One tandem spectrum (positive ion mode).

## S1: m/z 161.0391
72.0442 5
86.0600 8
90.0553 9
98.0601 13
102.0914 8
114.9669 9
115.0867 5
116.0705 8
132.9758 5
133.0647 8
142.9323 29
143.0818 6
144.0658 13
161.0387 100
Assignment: By mass alone: 86.0600 C4H8NO+, 72.0442 C3H6NO+. No formula scored well. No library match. Retention 53 s.

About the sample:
Source given for the study: Cyanobacteria
Acquired on: Q Exactive
Study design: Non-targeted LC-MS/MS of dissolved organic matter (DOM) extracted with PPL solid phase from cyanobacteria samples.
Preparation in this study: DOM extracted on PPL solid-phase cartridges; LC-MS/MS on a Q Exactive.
Material: dissolved organic matter PPL extract
Extract: PPL solid phase extraction
Data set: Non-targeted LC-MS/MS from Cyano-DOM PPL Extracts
